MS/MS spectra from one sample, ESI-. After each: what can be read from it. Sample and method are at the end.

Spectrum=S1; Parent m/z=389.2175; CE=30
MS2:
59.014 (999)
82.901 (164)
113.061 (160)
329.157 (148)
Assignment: Best ion formula, uncertain: C19H33O8-. Estimated probability 0.87. The spectrum may be mixed. Retention time: 75 s.
Peaks:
m/z 59.014 C2H3O2-
m/z 113.061 C6H9O2-

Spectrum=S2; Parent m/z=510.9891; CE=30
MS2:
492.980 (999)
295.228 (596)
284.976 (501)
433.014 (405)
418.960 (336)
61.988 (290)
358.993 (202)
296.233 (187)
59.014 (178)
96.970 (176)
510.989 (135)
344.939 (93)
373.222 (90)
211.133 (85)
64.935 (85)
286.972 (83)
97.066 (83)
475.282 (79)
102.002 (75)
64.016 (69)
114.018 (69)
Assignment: Likely inorganic or metal-containing ion. This scan alone may not settle the call. Estimated probability 0.78. The spectrum may be mixed. Retention time: 74 s.

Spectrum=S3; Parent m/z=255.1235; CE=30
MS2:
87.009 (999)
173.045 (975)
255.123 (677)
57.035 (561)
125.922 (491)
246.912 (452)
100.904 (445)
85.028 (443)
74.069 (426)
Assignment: Best ion formula, uncertain: C13H19O5-. Estimated probability 0.65. The spectrum may be mixed. Retention time: 74 s.
Peaks:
m/z 57.035 C3H5O- (C10H14O4 lost)
m/z 87.009 C3H3O3- (C10H16O2 lost)
m/z 173.045 C7H9O5- (C6H10 lost)
m/z 255.123 C13H19O5- (precursor)

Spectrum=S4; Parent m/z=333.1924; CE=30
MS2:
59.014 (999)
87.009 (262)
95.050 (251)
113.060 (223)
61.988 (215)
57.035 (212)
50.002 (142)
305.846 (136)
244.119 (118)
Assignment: Best ion formula, uncertain: C16H29O7-. Another ion of the same compound would help confirm this. Estimated probability 0.53. The spectrum may be mixed. Retention time: 74 s.
Peaks:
m/z 57.035 C3H5O-
m/z 59.014 C2H3O2-
m/z 87.009 C3H3O3-
m/z 95.050 C6H7O-
m/z 113.060 C6H9O2-

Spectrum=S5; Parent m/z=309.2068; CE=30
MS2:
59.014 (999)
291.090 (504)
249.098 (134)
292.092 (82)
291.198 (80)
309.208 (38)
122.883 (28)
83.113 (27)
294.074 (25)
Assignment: Best ion formula, uncertain: C18H29O4-. Estimated probability 0.80. The spectrum may be mixed. Retention time: 75 s.
Peaks:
m/z 59.014 C2H3O2-
m/z 309.208 C18H29O4- (precursor)

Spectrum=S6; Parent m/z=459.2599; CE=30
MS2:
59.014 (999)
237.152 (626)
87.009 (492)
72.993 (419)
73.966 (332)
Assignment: Best ion formula, uncertain: C23H39O9-. Another ion of the same compound would help confirm this. Estimated probability 0.55. The spectrum may be mixed. Retention time: 75 s.
Peaks:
m/z 59.014 C2H3O2-
m/z 72.993 C2HO3-
m/z 87.009 C3H3O3-

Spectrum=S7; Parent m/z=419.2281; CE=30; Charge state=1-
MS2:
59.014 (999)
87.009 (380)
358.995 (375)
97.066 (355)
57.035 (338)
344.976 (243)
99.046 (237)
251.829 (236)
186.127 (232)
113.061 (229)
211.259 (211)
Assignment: Best ion formula, uncertain: C20H35O9-. Estimated probability 0.62. The spectrum may be mixed. Retention time: 74 s.
Peaks:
m/z 57.035 C3H5O-
m/z 59.014 C2H3O2-
m/z 87.009 C3H3O3-
m/z 97.066 C6H9O-
m/z 99.046 C5H7O2-
m/z 113.061 C6H9O2-

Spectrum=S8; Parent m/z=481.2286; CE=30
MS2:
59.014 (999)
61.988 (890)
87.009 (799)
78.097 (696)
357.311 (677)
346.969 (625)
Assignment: Best ion formula, uncertain: C21H37O12-. Another ion of the same compound would help confirm this. Some main peaks are unassigned, so the spectrum may be mixed. The spectrum may be mixed. Retention time: 74 s.

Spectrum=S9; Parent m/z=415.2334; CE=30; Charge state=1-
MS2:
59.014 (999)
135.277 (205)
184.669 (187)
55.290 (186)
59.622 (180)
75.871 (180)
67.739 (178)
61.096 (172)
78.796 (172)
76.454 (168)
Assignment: Composition C21H35O8-; not identified further. This scan alone may not settle the call. Some main peaks are unassigned, so the spectrum may be mixed. The spectrum may be mixed. Retention time: 76 s.

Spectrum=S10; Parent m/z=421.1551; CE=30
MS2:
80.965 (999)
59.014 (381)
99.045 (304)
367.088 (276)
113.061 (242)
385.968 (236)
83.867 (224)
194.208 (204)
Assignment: Formula candidates: C19H25N4O5S-, score 0.11. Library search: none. Retention time: 74 s.

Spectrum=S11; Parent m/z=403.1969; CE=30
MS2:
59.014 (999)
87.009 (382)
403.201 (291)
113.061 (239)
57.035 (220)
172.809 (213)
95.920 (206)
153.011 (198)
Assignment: Formula: undetermined. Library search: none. The spectrum may be mixed. Retention time: 75 s.

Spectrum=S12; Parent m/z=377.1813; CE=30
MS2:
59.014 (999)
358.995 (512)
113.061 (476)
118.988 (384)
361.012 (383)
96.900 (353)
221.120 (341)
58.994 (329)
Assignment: Best ion formula, uncertain: C17H29O9-. This scan alone may not settle the call. Some main peaks are unassigned, so the spectrum may be mixed. The spectrum may be mixed. Retention time: 74 s.

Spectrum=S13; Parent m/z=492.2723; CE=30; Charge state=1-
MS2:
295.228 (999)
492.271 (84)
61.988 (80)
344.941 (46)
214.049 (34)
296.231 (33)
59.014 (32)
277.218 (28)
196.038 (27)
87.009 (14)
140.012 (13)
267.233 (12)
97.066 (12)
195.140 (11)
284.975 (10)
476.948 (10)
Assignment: A weak lead: LPE 18:2;O, C23H44NO8P, [M-H]-. Estimated probability 0.88. Retention time: 75 s.
Peaks:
m/z 295.228 C18H31O3- (C5H12NO5P lost)
m/z 492.271 C23H43NO8P- (precursor)

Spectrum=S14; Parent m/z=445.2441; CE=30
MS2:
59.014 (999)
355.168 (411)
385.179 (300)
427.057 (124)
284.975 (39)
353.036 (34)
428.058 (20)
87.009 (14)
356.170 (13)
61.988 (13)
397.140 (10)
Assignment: Best ion formula, uncertain: C22H37O9-. Another ion of the same compound would help confirm this. Estimated probability 0.77. The spectrum may be mixed. Retention time: 74 s.
Peaks:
m/z 59.014 C2H3O2-

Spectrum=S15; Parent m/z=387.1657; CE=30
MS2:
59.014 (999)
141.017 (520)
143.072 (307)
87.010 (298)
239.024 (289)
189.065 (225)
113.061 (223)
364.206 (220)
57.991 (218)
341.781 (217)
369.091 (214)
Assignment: Composition C18H27O9-; not identified further. This scan alone may not settle the call. The spectrum may be mixed. Retention time: 75 s.

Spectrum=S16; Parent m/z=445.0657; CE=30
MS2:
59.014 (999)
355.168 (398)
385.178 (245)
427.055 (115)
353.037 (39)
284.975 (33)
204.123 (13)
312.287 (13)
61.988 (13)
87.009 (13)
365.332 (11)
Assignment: Formula: undetermined. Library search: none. The spectrum may be mixed. Retention time: 75 s.

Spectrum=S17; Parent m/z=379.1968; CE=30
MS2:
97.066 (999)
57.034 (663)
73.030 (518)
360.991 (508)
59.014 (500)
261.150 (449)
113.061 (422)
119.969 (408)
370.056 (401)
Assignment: Best ion formula, uncertain: C17H31O9-. Estimated probability 0.59. Retention time: 74 s.
Peaks:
m/z 57.034 C3H5O-
m/z 59.014 C2H3O2-
m/z 73.030 C3H5O2-
m/z 97.066 C6H9O-
m/z 113.061 C6H9O2-
m/z 261.150 C16H21O3- (CH10O6 lost)

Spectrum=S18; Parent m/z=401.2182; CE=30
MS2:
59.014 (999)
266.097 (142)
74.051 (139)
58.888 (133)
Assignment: Composition C20H33O8-; not identified further. This scan alone may not settle the call. Estimated probability 0.98. The spectrum may be mixed. Retention time: 75 s.
Peaks:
m/z 59.014 C2H3O2-

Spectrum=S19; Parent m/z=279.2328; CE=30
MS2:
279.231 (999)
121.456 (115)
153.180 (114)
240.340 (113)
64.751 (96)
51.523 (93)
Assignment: Best ion formula, uncertain: C18H31O2-. This scan alone may not settle the call. Retention time: 75 s.

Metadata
Species: Caenorhabditis elegans
Acquired on: Thermo Orbitrap ID-X Tribrid
Run details: method: negative mode lipidomics, C18; genotype: wild type; medium: NGM plates with OP50, 51 mM NaCl; material: whole worms (day 1 adults); time: day 1 adult; chromatography: Reversed phase; Thermo Accucore Vanquish C18+ UHPLC (100 x 2.1mm, 1.5um)
Data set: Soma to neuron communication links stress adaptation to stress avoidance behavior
